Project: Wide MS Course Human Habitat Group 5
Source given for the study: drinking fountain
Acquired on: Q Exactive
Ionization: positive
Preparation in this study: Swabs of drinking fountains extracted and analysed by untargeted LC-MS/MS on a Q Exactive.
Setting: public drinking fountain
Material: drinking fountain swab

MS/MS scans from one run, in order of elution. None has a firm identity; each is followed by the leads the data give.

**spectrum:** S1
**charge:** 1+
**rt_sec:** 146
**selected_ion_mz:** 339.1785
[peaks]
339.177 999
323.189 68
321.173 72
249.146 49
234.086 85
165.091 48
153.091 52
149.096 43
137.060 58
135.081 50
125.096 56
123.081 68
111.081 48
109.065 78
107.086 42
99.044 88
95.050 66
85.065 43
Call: By mass alone: 111.081 C7H11O+, 109.065 C7H9O+, 107.086 C8H11+, 99.044 C5H7O2+, 95.050 C6H7O+, 85.065 C5H9O+. No formula scored well. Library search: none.

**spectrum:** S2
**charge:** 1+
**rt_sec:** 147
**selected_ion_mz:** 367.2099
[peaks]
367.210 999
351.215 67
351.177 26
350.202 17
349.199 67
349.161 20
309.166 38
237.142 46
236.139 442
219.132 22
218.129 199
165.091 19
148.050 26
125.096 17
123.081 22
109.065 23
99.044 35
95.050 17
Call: [M+Na]+ of C18H32O6; a weak lead is delta14-9-PhytoF, CCC(O)C=CC(O)C1CC(O)C(CCCCCCCC(=O)O)O1 or something close to it. (p = 0.55).
Peak formulas, by exact mass: 99.044 = C5H7O2+; 109.065 = C7H9O+; 165.091 = C10H13O2+; 349.199 = C18H30NaO5+ (loss of H2O); 351.177 = C17H28NaO6+ (loss of CH4); 367.210 = precursor
Chance of each structure for C18H32O6 [M+Na]+: delta14-9-PhytoF, CCC(O)C=CC(O)C1CC(O)C(CCCCCCCC(=O)O)O1, p=0.14; delta10-13-PhytoF, CCC1OC(C(O)C=CC(O)CCCCCCCC(=O)O)CC1O, p=0.06; delta14-10-PhytoF, CCC(O)C=CC1OC(C(O)CCCCCCCC(=O)O)CC1O, p=0.06; FA 18:2+4O, CCC(O)C1CC(O)C(C=CC(O)CCCCCCCC(=O)O)O1, p=0.06; CCC(O)C1CC(O)C(CC=CCC(O)CCCCCC(=O)O)O1, p=0.05; other, p=0.63

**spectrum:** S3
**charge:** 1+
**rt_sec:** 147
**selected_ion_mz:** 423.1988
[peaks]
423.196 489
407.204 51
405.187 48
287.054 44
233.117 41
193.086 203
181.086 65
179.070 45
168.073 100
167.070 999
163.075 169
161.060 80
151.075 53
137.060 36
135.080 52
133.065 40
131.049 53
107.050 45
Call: Tentatively 5,5'-Dimethoxysecoisolariciresinol, COc1cc(CC(CO)C(CO)Cc2cc(OC)c(O)c(OC)c2)cc(OC)c1O (C22H30O8, [M+H]+). Likely class: Dibenzylbutane lignans. (p = 0.54).
Peak formulas, by exact mass: 107.050 = C7H7O+; 131.049 = C9H7O+; 133.065 = C9H9O+; 151.075 = C9H11O2+; 161.060 = C10H9O2+; 163.075 = C10H11O2+; 167.070 = C9H11O3+; 179.070 = C10H11O3+; 181.086 = C10H13O3+; 193.086 = C11H13O3+; 233.117 = C14H17O3+
Chance of each structure for C22H30O8 [M+H]+: 5,5'-Dimethoxysecoisolariciresinol, COc1cc(CC(CO)C(CO)Cc2cc(OC)c(O)c(OC)c2)cc(OC)c1O, p=0.54; COc1cc(CC(O)C(O)CC(O)CCc2cc(OC)c(O)c(OC)c2)ccc1O, p=0.04; other, p=0.42

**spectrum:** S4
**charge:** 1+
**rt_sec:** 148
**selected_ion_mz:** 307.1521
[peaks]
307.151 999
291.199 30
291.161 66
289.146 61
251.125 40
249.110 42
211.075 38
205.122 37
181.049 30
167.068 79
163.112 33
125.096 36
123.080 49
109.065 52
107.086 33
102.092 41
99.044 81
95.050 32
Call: Ion C15H24NaO5+, likely [M+Na]+ of C15H24O5; structure open. (p = 0.85).
Peak formulas, by exact mass: 95.050 = C6H7O+; 99.044 = C5H7O2+; 107.086 = C8H11+; 109.065 = C7H9O+; 163.112 = C11H15O+; 167.068 = C7H12NaO3+; 181.049 = C9H9O4+; 205.122 = C13H17O2+; 249.110 = C12H18NaO4+ (loss of C3H6O); 251.125 = C12H20NaO4+ (loss of C3H4O); 307.151 = precursor

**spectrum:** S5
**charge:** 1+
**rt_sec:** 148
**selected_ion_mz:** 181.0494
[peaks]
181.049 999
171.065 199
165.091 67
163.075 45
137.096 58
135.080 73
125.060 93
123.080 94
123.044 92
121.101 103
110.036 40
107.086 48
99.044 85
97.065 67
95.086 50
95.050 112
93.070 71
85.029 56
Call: Composition C9H9O4+; not identified further.

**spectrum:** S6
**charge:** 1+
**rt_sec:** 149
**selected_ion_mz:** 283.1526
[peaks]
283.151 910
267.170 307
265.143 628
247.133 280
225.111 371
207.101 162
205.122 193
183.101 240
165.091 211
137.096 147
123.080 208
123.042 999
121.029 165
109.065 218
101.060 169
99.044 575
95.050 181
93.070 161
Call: Neutral losses: H2O to 265.143, 2 H2O to 247.133, C6H10O4 to 137.096. By mass alone: 109.065 C7H9O+, 101.060 C5H9O2+, 99.044 C5H7O2+, 95.050 C6H7O+, 93.070 C7H9+. No formula scored well. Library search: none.

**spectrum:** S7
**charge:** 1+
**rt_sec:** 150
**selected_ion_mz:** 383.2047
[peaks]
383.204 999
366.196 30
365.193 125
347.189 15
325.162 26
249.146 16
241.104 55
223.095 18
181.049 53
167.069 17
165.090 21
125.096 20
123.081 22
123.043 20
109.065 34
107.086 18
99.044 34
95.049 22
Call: Ion C18H32NaO7+, likely [M+Na]+ of C18H32O7; structure open. This scan alone may not settle the call. (p = 0.75).
Peak formulas, by exact mass: 95.049 = C6H7O+; 99.044 = C5H7O2+; 107.086 = C8H11+; 109.065 = C7H9O+; 167.069 = C7H12NaO3+; 181.049 = C9H9O4+; 223.095 = C10H16NaO4+; 241.104 = C10H18NaO5+; 249.146 = C13H22NaO3+; 325.162 = C15H26NaO6+ (loss of C3H6O); 365.193 = C18H30NaO6+ (loss of H2O); 383.204 = precursor

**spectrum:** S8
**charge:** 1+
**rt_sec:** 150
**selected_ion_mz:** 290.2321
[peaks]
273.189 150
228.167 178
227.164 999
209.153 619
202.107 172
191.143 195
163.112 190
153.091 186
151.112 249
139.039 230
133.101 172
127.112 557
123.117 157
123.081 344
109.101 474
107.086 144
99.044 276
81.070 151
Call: Ion C15H32NO4+, likely [M+NH4]+ of C15H28O4; structure open. (p = 0.84).
Peak formulas, by exact mass: 81.070 = C6H9+; 99.044 = C5H7O2+; 107.086 = C8H11+; 109.101 = C8H13+; 123.117 = C9H15+; 127.112 = C8H15O+; 151.112 = C10H15O+; 191.143 = C13H19O+ (loss of C2H13NO3); 209.153 = C13H21O2+ (loss of C2H11NO2); 227.164 = C13H23O3+ (loss of C2H9NO)
